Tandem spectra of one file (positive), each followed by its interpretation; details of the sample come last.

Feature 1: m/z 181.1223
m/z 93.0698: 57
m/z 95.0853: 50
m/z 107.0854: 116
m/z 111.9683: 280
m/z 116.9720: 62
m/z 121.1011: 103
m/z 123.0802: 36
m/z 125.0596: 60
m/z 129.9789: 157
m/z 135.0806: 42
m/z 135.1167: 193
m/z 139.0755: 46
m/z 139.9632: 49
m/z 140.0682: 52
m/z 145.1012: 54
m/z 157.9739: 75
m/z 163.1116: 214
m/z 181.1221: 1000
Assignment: Losses from the precursor: H2O to 163.1116, 2 H2O to 145.1012, CH2O2 to 135.1167, C4H8 to 125.0596. Composition C11H17O2+; not identified further. (p = 1.00). Eluted at 13.4 min.
Possible structures for C11H16O2 [M+H]+ (probability): Dihydroactinidiolide, CC1(C)CCCC2(C)OC(=O)C=C12: 35%; none of these: 65%

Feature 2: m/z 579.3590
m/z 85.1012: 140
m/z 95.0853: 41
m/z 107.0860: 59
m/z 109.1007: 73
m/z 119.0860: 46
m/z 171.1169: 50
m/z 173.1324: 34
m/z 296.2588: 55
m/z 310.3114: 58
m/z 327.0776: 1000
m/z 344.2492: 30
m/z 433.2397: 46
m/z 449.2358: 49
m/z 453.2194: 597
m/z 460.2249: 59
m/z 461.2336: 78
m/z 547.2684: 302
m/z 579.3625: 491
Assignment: Ion formula probably C36H52O4P+. Class: Organic phosphoric acids and derivatives. (p = 0.64). Eluted at 12.1 min.

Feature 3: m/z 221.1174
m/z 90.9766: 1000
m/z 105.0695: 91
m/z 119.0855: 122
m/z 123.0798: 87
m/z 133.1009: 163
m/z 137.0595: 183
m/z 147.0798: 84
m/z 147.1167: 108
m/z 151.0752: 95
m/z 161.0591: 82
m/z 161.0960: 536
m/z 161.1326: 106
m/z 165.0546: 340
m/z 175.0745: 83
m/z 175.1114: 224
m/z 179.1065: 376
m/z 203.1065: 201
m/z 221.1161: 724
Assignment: Losses from the precursor: C2H2O to 179.1065, CH2O2 to 175.1114, C4H8 to 165.0546, C2H4O2 to 161.0960. Composition C13H17O3+; not identified further. (p = 0.99). Eluted at 14.4 min.

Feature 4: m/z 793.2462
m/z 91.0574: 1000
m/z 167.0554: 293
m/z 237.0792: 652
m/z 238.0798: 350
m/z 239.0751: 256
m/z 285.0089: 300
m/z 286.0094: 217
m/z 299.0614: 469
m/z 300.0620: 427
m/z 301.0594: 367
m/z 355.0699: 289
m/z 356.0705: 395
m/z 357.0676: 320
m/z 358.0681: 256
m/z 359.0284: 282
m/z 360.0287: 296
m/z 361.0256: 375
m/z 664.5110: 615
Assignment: No confident match or formula. Eluted at 12.8 min.

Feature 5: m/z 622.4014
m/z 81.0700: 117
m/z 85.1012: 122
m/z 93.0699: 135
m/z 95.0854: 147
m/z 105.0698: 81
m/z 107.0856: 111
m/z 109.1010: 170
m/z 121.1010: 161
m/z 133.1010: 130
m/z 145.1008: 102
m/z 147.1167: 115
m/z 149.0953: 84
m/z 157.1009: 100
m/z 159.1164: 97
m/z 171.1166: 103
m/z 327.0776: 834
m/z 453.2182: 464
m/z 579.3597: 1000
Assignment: By mass alone: 133.1010 C10H13+, 109.1010 C8H13+, 95.0854 C7H11+, 93.0699 C7H9+, 85.1012 C6H13+. Eluted at 12.1 min.

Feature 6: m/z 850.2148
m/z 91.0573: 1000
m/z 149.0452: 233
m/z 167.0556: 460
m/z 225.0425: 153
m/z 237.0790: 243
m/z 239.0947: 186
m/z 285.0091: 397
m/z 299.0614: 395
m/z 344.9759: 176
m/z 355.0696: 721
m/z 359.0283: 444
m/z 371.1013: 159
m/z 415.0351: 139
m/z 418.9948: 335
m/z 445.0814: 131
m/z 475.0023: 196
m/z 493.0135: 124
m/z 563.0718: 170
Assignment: Likely siloxane background ion. (p = 0.95). Eluted at 13.1 min.

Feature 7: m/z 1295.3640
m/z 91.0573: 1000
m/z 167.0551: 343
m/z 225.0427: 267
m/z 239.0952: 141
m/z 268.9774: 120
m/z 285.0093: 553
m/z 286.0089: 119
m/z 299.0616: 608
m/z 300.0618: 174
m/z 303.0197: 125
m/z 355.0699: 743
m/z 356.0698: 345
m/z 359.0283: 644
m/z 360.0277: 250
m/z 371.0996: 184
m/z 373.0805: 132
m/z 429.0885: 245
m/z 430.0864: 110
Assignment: Likely siloxane background ion. (p = 0.95). Eluted at 12.0 min.

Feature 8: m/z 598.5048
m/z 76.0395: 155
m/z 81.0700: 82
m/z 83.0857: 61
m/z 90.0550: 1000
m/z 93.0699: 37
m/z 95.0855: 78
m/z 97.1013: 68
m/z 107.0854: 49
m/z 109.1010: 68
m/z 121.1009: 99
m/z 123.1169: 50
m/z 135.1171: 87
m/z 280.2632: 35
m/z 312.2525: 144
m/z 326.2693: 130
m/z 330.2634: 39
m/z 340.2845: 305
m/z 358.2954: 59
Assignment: Likely formula C35H67NO6 ([M+H]+, ion C35H68NO6+). Class: Carboxylic acids and derivatives. (p = 0.82). Eluted at 12.3 min.

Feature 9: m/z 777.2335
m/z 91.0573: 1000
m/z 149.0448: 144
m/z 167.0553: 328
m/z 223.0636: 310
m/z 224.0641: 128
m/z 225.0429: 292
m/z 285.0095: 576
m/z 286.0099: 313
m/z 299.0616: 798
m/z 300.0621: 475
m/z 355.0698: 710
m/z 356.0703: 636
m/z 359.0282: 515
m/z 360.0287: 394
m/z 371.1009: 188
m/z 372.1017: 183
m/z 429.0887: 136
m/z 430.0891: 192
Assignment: Likely siloxane background ion. (p = 0.95). Eluted at 12.6 min.

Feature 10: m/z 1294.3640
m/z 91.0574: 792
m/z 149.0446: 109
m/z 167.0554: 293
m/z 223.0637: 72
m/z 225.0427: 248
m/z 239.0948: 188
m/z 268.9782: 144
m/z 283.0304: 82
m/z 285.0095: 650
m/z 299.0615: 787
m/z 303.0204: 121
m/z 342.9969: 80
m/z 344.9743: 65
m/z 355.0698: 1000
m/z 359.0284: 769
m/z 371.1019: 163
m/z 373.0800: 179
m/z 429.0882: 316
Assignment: Likely siloxane background ion. (p = 0.95). Eluted at 12.8 min.

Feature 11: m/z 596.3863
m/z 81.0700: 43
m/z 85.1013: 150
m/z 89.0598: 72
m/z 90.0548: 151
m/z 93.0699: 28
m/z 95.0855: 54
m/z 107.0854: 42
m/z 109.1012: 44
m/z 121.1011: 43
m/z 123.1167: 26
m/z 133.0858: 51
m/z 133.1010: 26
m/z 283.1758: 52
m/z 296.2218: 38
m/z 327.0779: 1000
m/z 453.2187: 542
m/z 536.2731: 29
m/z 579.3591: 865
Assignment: Losses from the precursor: NH3 to 579.3591. Likely formula C36H51O4P ([M+NH4]+, ion C36H55NO4P+). Class: Organic phosphoric acids and derivatives. (p = 0.74). Eluted at 12.1 min.

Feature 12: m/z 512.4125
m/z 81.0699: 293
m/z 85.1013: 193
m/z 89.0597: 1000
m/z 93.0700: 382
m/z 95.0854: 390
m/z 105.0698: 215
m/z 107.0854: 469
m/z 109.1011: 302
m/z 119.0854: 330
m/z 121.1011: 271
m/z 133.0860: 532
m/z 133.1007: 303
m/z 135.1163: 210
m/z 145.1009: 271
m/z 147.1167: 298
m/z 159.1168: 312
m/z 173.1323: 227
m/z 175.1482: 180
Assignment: By mass alone: 133.0860 C6H13O3+, 107.0854 C8H11+, 95.0854 C7H11+, 93.0700 C7H9+, 89.0597 C4H9O2+. Often a marker: 133.0860 (polyethylene glycol unit), 89.0597 (polyethylene glycol unit); isomers are possible. Eluted at 11.8 min.

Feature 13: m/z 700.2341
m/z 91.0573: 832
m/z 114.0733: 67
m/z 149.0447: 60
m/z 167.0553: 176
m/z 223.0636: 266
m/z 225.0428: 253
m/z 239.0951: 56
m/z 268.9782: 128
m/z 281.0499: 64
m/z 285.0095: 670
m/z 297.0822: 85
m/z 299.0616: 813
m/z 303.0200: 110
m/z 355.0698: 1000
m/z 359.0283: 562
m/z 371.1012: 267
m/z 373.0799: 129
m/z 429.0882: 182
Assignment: Likely siloxane background ion. (p = 0.95). Eluted at 12.7 min.

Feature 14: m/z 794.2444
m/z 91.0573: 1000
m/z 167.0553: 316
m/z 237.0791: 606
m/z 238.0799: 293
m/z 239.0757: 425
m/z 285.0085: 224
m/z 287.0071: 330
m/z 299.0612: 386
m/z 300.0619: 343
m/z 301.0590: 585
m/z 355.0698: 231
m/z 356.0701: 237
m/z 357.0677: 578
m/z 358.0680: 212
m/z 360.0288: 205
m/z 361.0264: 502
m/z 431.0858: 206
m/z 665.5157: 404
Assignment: Unassigned. Eluted at 12.9 min.

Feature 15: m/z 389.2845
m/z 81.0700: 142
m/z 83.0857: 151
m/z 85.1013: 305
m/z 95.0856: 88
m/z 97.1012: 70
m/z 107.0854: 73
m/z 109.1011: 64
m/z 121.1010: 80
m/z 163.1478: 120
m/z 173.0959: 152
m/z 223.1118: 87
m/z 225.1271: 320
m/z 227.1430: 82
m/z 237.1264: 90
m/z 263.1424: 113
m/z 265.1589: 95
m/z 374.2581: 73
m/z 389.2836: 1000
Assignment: By mass alone: 163.1478 C12H19+, 95.0856 C7H11+, 85.1013 C6H13+, 83.0857 C6H11+, 81.0700 C6H9+. Ranked ion formulas (unconfirmed): C28H37O+ (88% of fragment height). Eluted at 12.3 min.

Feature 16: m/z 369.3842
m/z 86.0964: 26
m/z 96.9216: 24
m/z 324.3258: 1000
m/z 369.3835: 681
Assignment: Losses from the precursor: C2H7N to 324.3258. [M+H]+ of C23H48N2O; probably Stearamidopropyl dimethylamine, CCCCCCCCCCCCCCCCCC(=O)NCCCN(C)C or a near isomer. Class: Fatty Acyls. (p = 0.81). Eluted at 13.1 min.
Possible structures for C23H48N2O [M+H]+ (probability): Stearamidopropyl dimethylamine, CCCCCCCCCCCCCCCCCC(=O)NCCCN(C)C: 81%; none of these: 19%

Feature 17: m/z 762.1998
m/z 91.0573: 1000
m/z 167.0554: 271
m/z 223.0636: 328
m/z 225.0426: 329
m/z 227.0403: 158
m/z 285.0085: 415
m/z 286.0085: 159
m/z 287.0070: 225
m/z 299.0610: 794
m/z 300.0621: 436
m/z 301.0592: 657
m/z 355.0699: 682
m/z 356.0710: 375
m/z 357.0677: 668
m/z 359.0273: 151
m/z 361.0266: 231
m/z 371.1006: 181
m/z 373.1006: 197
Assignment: Unassigned. Eluted at 13.0 min.

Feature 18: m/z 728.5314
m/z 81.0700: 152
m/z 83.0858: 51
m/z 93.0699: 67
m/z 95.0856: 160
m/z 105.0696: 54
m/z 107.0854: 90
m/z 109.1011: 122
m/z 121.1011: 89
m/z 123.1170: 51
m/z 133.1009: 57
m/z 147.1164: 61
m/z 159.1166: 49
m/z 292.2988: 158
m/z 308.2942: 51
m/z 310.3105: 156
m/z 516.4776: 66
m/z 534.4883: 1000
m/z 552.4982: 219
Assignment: Losses from the precursor: C6H8O6 to 552.4982. Ion formula probably C40H74NO10+. (p = 0.64). Eluted at 11.8 min.

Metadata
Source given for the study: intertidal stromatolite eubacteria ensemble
MS platform: Q Exactive
Sample metadata: site: S10; setting: stromatolite barrage pool; material: pool water (dissolved organic matter); method: C18 reverse phase, positive ESI, Q Exactive
Data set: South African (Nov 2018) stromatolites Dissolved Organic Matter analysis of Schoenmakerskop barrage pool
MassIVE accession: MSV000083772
